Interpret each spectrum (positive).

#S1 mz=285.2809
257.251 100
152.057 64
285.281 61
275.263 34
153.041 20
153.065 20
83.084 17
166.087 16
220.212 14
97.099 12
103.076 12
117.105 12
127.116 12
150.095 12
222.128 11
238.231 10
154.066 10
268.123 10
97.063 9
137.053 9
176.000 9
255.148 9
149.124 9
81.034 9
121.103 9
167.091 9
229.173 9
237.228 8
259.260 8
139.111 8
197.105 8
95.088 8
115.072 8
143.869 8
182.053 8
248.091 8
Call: [M+H]+ of C18H36O2; a weak lead is ethyl hexadecanoate, CCCCCCCCCCCCCCCC(=O)OCC or something close to it. RT 48 s.

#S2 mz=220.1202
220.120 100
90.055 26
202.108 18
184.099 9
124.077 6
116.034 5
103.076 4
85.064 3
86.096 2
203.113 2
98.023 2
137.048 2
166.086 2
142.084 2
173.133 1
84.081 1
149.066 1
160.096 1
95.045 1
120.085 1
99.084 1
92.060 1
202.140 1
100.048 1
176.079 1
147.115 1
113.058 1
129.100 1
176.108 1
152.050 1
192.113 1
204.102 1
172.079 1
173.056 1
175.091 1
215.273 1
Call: [M+H]+ of C9H17NO5, probably pantothenic acid, CC(C)(CO)C(O)C(=O)NCCC(=O)O. RT 102 s.
Ranked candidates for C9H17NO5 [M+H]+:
  pantothenic acid, CC(C)(CO)C(O)C(=O)NCCC(=O)O: 0.83
  not listed: 0.17
Peak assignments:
  m/z 84.081 C5H10N+
  m/z 85.064 C5H9O+
  m/z 86.096 C5H12N+
  m/z 90.055 C3H8NO2+
  m/z 98.023 C4H4NO2+
  m/z 103.076 C5H11O2+
  m/z 116.034 C4H6NO3+
  m/z 124.077 C7H10NO+
  m/z 166.086 C9H12NO2+
  m/z 184.099 C9H14NO3+
  m/z 202.108 C9H16NO4+
  m/z 220.120 precursor

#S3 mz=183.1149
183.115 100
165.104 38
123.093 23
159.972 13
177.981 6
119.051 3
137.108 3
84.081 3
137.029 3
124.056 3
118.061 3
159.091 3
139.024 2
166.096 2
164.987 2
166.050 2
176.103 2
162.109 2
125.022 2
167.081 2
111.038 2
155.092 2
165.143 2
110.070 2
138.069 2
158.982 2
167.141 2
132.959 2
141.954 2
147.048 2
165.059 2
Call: Precursor loses H2O to 165.104, C2H4O2 to 123.093. Fragments with one fitting formula: 84.081 C5H10N+. RT 100 s.

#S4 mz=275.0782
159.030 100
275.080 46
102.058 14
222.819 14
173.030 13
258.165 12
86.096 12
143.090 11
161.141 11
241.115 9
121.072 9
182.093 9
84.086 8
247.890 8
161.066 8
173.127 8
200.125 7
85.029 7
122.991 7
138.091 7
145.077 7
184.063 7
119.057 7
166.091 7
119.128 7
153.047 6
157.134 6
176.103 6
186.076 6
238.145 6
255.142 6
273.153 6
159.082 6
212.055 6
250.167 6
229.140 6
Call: Ion C10H12N4NaO4+, likely [M+Na]+ of C10H12N4O4; structure open. Another ion of the same compound would help confirm this. RT 82 s.
Peak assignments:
  m/z 85.029 C4H5O2+
  m/z 138.091 C8H12NO+
  m/z 145.077 C9H9N2+
  m/z 182.093 C8H12N3O2+
  m/z 184.063 C8H10NO4+

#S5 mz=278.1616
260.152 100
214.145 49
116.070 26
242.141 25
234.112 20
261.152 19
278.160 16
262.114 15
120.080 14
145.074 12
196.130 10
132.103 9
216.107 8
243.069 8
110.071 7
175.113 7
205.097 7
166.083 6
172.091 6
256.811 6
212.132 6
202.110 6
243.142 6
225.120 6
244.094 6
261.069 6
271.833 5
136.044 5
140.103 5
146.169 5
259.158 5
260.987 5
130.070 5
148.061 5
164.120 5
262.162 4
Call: Ion C12H24NO6+, likely [M+H]+ of C12H23NO6; structure open. A better scan would help confirm this. RT 97 s.
Peak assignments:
  m/z 116.070 C5H10NO2+
  m/z 120.080 C8H10N+
  m/z 132.103 C6H14NO2+
  m/z 148.061 C5H10NO4+
  m/z 202.110 C9H16NO4+
  m/z 214.145 C11H20NO3+
  m/z 242.141 C12H20NO4+
  m/z 260.152 C12H22NO5+
  m/z 278.160 precursor

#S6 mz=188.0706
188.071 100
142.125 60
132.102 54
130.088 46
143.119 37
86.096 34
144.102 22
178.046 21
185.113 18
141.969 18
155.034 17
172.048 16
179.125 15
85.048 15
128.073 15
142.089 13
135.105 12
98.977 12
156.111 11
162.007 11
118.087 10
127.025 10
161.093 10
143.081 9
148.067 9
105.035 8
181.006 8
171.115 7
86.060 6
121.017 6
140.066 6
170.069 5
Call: No confident match or formula. RT 56 s.

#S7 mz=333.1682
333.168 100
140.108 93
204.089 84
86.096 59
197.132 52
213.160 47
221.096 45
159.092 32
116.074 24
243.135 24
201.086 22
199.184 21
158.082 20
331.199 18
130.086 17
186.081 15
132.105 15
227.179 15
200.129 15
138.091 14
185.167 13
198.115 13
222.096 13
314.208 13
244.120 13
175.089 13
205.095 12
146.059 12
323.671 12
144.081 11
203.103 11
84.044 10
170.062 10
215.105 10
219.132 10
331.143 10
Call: Precursor loses C8H13NO5 to 130.086. Fragments with one fitting formula: 86.096 C5H12N+. RT 113 s.

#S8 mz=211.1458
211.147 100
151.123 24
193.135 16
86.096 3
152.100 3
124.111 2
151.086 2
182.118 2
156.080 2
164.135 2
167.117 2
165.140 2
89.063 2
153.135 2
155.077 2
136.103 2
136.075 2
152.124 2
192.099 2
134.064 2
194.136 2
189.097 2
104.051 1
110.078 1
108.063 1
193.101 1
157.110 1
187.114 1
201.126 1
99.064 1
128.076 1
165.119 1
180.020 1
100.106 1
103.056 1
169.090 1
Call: Ion C11H19N2O2+, likely [M+H]+ of C11H18N2O2; structure open. RT 115 s.
Peak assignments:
  m/z 86.096 C5H12N+
  m/z 103.056 C8H7+
  m/z 104.051 C7H6N+
  m/z 124.111 C8H14N+
  m/z 136.075 C8H10NO+
  m/z 151.086 C8H11N2O+
  m/z 151.123 C9H15N2+
  m/z 165.140 C10H17N2+
  m/z 182.118 C10H16NO2+
  m/z 193.135 C11H17N2O+
  m/z 211.147 precursor

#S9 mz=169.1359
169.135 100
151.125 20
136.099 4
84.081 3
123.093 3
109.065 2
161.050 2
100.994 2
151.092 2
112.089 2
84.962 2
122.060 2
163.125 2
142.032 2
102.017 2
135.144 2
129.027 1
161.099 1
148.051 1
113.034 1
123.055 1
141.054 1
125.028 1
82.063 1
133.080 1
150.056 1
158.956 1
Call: Tentative composition C9H17N2O+. Another ion of the same compound would help confirm this. RT 103 s.
Peak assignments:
  m/z 84.081 C5H10N+
  m/z 109.065 C7H9O+
  m/z 123.093 C7H11N2+
  m/z 151.125 C9H15N2+
  m/z 169.135 precursor

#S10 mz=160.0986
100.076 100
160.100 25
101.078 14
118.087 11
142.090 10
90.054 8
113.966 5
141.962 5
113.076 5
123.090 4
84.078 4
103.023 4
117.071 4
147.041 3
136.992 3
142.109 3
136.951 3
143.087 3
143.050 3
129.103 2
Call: Ion C7H14NO3+, likely [M+H]+ of C7H13NO3; structure open. A better scan would help confirm this. RT 99 s.
Ranked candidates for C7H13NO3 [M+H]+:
  C2:0 N-Acyl 5-aminovaleric acid, CC(=O)NCCCCC(=O)O: 0.35
  not listed: 0.65
Peak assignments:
  m/z 90.054 C3H8NO2+
  m/z 100.076 C5H10NO+
  m/z 118.087 C5H12NO2+

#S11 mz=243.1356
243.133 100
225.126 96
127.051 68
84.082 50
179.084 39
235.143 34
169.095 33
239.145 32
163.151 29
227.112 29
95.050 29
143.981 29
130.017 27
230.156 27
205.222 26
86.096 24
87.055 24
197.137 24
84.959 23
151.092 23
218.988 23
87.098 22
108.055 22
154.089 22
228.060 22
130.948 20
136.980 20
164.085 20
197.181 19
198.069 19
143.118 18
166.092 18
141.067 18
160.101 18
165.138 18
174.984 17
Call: Tentative composition C11H19N2O4+. A better scan would help confirm this. RT 87 s.

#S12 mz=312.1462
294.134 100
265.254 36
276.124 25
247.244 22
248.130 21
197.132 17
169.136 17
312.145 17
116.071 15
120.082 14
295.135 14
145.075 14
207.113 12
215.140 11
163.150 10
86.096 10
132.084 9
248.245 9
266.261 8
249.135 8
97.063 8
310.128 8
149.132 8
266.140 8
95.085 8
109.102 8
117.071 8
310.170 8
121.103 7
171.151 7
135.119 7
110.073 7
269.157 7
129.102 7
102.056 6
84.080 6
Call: Tentative composition C15H22NO6+. RT 113 s.
Peak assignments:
  m/z 84.080 C5H10N+
  m/z 86.096 C5H12N+
  m/z 95.085 C7H11+
  m/z 102.056 C4H8NO2+
  m/z 109.102 C8H13+
  m/z 116.071 C5H10NO2+
  m/z 117.071 C9H9+
  m/z 120.082 C8H10N+
  m/z 121.103 C9H13+
  m/z 135.119 C10H15+
  m/z 149.132 C11H17+
  m/z 163.150 C12H19+
  m/z 248.130 C14H18NO3+
  m/z 266.140 C14H20NO4+
  m/z 276.124 C15H18NO4+
  m/z 294.134 C15H20NO5+
  m/z 312.145 precursor

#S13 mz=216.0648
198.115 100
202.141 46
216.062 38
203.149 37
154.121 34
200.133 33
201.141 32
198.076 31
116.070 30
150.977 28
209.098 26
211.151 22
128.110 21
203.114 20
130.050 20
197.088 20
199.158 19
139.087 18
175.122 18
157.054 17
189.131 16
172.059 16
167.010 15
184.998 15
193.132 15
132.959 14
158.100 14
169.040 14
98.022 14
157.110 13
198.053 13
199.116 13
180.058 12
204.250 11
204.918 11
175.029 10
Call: Precursor loses H2O to 198.053. RT 63 s.

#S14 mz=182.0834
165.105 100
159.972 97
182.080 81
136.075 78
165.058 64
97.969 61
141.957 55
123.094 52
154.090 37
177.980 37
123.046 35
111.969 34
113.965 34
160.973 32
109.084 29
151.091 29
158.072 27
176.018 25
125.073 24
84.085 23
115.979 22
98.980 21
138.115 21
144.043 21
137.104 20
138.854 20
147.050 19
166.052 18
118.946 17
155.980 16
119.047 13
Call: Tentative composition C9H12NO3+. A better scan would help confirm this. RT 60 s.

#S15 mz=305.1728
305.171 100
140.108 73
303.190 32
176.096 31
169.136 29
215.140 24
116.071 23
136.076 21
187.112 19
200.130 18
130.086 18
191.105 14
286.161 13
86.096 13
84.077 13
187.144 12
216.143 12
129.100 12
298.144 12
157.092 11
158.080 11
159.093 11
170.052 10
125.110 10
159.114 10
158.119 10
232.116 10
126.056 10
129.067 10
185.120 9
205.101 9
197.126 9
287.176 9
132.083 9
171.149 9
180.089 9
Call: Precursor loses C6H10O4 to 159.114, C6H12O6 to 125.110. Fragments with one fitting formula: 116.071 C5H10NO2+, 86.096 C5H12N+. RT 106 s.

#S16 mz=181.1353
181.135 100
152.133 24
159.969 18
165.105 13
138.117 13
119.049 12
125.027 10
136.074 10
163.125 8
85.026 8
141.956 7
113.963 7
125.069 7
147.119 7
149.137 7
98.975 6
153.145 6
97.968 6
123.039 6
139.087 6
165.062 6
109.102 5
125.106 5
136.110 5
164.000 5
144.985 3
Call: Tentative composition C10H17N2O+. Another ion of the same compound would help confirm this. RT 71 s.

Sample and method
Source: Mus musculus
Mass spectrometer: maXis
Preparation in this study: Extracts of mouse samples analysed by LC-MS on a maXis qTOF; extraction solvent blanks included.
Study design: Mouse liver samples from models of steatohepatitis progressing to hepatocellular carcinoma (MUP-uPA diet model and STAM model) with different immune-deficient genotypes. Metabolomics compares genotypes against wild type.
Run details: genotype: Cd8a knockout; model: MUP-uPA
Study: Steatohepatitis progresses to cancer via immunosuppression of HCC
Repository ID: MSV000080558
